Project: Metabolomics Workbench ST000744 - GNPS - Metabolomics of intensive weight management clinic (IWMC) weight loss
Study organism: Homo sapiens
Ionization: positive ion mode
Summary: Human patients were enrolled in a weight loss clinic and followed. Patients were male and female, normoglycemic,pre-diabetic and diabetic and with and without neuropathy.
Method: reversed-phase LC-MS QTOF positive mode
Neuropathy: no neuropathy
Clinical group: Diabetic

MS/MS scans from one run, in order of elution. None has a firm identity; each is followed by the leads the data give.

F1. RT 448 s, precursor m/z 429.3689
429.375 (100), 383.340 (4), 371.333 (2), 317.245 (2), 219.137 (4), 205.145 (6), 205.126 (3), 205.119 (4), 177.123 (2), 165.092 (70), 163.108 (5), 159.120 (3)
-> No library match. Formula candidates: C24H49N2O4+ 0.86. The first would be C24H48N2O4 as [M+H]+. If C24H49N2O4+: fragments: 219.137 C14H19O2+, 205.119 C8H17N2O4+, 165.092 C10H13O2+, 163.108 C6H15N2O3+.

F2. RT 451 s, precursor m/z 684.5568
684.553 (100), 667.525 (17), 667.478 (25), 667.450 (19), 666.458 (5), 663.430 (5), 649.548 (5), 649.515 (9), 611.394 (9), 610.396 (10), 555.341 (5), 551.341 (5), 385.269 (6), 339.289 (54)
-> Ion formula probably C43H74NO5+. A better scan would help confirm this.

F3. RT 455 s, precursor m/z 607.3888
607.389 (100, precursor), 551.329 (35, C34H48O4P+ (C4H8 lost)), 495.265 (44, C30H40O4P+ (C8H16 lost)), 439.204 (20, C26H32O4P+ (C12H24 lost)), 383.136 (6), 327.079 (3, C18H16O4P+)
-> Likely formula C38H55O4P ([M+H]+, ion C38H56O4P+). Confidence 0.87.
Ranked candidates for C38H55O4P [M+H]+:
0.16 CC(C)(C)c1ccc(OP(=O)(Oc2ccc(C(C)(C)C)cc2C(C)(C)C)Oc2ccc(C(C)(C)C)cc2C(C)(C)C)cc1 (in silico)
0.04 (2-tert-butylphenyl) bis(2,4-ditert-butylphenyl) phosphate, CC(C)(C)c1ccc(OP(=O)(Oc2ccccc2C(C)(C)C)Oc2ccc(C(C)(C)C)cc2C(C)(C)C)c(C(C)(C)C)c1
0.80 other

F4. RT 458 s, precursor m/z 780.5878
780.588 (100, precursor), 639.570 (9, C43H75O3+ (C2H8NO4P lost)), 512.315 (3, C27H47NO6P+), 392.293 (15), 389.305 (34, C25H41O3+), 294.319 (1)
-> A weak lead: PE O-40:5, C45H82NO7P, [M+H]+. Confidence 0.52.

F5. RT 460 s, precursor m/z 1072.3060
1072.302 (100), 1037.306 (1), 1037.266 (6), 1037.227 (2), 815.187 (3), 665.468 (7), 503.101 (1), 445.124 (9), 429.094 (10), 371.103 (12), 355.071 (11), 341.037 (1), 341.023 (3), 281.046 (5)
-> Likely siloxane background ion. Confidence 0.95.

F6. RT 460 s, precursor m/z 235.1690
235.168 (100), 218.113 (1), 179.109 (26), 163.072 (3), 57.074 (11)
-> Likely formula C15H22O2 ([M+H]+, ion C15H23O2+).

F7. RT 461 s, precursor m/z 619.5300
619.527 (100, precursor), 601.594 (2), 601.573 (3), 601.520 (42, C39H69O4+ (H2O lost)), 545.495 (5, C36H65O3+ (C3H6O2 lost)), 527.480 (11, C36H63O2+ (C3H8O3 lost)), 507.426 (1), 339.293 (7), 337.272 (5)
-> Ion formula probably C39H71O5+.

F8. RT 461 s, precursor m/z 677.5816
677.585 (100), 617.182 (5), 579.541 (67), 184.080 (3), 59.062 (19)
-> Ion formula probably C41H77N2O5+. Another ion of the same compound would help confirm this.

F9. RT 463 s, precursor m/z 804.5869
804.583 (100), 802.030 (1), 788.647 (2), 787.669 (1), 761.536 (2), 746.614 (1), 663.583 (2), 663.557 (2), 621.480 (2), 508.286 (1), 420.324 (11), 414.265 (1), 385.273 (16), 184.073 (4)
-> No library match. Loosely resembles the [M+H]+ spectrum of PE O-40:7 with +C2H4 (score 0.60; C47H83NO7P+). Formula: undetermined.

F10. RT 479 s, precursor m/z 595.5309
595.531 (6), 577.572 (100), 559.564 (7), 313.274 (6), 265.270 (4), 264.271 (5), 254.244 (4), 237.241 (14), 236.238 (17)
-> Ion formula probably C37H71O5+. Much of the strong signal is not assigned to this ion.

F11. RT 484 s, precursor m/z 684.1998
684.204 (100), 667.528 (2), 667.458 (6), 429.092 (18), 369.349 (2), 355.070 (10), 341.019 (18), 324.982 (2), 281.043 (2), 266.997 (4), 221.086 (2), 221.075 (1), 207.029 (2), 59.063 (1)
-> Likely siloxane background ion. Confidence 0.95.

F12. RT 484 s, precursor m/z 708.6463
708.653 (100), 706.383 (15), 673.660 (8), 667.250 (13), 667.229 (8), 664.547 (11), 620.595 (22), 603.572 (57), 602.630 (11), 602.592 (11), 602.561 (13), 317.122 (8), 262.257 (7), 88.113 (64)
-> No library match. Formula candidates: C44H86NO5+ 0.12. Low-mass fragments fit 88.113 C5H14N+.

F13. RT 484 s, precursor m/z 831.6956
831.695 (100, precursor), 824.667 (2), 788.565 (1), 779.619 (1), 775.562 (1), 775.528 (1), 669.654 (9, C46H85O2+ (CH11N2O5P lost)), 668.654 (3, C42H86NO4+ (C5H10NO3P lost)), 651.643 (3, C46H83O+ (CH13N2O6P lost)), 650.625 (1, C45H80NO+ (C2H16NO6P lost)), 648.496 (2, C35H71NO7P+ (C12H25N lost)), 576.526 (1), 185.077 (1), 184.074 (12, C5H15NO4P+)
-> A weak lead: SM 42:1;O3, C47H95N2O7P, [M+H]+. A better scan would help confirm this. Confidence 0.70.

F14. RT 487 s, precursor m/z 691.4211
691.418 (38, precursor), 413.266 (100, C24H38NaO4+), 301.142 (31, C16H22NaO4+)
-> Ion formula probably C40H60NaO8+. Confidence 0.65.

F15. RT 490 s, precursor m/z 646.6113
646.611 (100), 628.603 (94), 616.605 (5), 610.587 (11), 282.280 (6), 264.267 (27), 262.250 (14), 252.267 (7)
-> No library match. Formula candidates: C42H80NO3+ 0.93. The first would be C42H79NO3 as [M+H]+. If C42H80NO3+: assigned ions: 628.603 C42H78NO2+, 616.605 C41H78NO2+, 282.280 C18H36NO+. Precursor loses H2O to 628.603.

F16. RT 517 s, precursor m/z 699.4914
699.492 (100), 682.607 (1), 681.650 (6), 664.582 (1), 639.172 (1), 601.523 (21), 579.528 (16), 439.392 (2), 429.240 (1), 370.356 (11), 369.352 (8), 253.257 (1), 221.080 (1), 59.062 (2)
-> Composition C37H73NaO8P+; not identified further. A better scan would help confirm this.

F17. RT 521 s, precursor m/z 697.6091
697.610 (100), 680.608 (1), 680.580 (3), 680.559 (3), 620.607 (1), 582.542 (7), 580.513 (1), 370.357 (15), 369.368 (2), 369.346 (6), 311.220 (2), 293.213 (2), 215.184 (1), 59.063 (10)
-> Composition C41H81N2O6+; not identified further. Another ion of the same compound would help confirm this.

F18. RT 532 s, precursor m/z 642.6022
642.609 (18, precursor), 607.565 (100, C39H75O4+ (H2O + NH3 lost)), 341.304 (23, C21H41O3+)
-> Ion formula probably C39H80NO5+.

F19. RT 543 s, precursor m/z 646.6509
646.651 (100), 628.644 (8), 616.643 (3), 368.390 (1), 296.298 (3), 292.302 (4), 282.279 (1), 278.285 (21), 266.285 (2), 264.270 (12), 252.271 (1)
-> Composition C43H84NO2+; not identified further. A better scan would help confirm this.

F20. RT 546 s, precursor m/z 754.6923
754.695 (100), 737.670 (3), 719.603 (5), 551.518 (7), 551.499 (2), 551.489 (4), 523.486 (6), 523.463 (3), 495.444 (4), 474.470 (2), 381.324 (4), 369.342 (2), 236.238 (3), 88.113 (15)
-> Ion formula probably C46H92NO6+.

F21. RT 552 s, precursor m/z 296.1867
279.160 (19, C16H23O4+ (NH3 lost)), 205.086 (17), 149.023 (100, C8H5O3+ (C8H21NO lost)), 121.029 (3)
-> Likely Dibutyl phthalate, CCCCOC(=O)c1ccccc1C(=O)OCCCC or a close isomer (C16H22O4, [M+NH4]+). Class: Benzene and substituted derivatives. Confidence 0.90.
Ranked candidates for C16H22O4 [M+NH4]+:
0.45 Dibutyl phthalate, CCCCOC(=O)c1ccccc1C(=O)OCCCC
0.03 Diisobutyl phthalate, CC(C)COC(=O)c1ccccc1C(=O)OCC(C)C
0.52 other

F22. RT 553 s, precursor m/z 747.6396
747.636 (100, precursor), 730.651 (4), 729.728 (10), 703.591 (3), 687.639 (6), 687.619 (15, C47H79N2O+ (C2H4O2 lost)), 681.630 (28, C45H81N2O2+ (C4H2O lost)), 679.630 (7), 641.642 (3), 640.618 (7, C44H80O2+•), 469.340 (5), 184.071 (5), 89.071 (4, C3H9N2O+), 88.113 (6)
-> Ion formula probably C49H83N2O3+. Another ion of the same compound would help confirm this. Confidence 0.79.

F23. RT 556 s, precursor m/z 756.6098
756.607 (100, precursor), 696.589 (21, C43H79NNaO4+ (C2H4O2 lost)), 474.476 (1), 337.242 (12), 184.071 (2)
-> Ion formula probably C45H83NNaO6+. Another ion of the same compound would help confirm this. Confidence 0.59.

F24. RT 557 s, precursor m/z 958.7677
958.765 (41, precursor), 680.620 (100, C42H82NO5+), 663.455 (8), 649.518 (4), 301.142 (26, C16H22NaO4+), 88.114 (4)
-> Ion formula probably C56H105NNaO9+. Another ion of the same compound would help confirm this. Confidence 0.78.

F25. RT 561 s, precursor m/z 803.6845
803.684 (95, precursor), 413.266 (100, C21H37N2O6+), 59.063 (5)
-> Ion formula probably C49H91N2O6+. Another ion of the same compound would help confirm this. Confidence 0.65.

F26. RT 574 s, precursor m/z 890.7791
873.756 (29, C55H101O7+ (NH3 lost)), 873.703 (13), 645.486 (5), 623.504 (5), 617.513 (72, C39H69O5+), 603.531 (34), 595.471 (7), 593.457 (5), 591.497 (100, C37H67O5+), 577.516 (56), 575.506 (5), 571.471 (14), 569.452 (15), 545.458 (24, C35H61O4+)
-> Ion formula probably C55H104NO7+.

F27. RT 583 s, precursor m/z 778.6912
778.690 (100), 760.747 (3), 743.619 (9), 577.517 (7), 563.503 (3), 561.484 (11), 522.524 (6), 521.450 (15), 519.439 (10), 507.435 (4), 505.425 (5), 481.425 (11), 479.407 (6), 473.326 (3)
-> Composition C48H92NO6+; not identified further.

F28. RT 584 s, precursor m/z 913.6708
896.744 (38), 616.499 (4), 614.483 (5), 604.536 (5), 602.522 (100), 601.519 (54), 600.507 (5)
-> Ion formula probably C57H94KO6+. Another ion of the same compound would help confirm this.

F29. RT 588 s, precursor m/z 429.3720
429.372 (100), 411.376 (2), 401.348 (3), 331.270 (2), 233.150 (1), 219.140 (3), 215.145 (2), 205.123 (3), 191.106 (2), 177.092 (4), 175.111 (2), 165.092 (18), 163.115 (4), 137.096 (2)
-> Composition C29H49O2+; not identified further. A better scan would help confirm this.
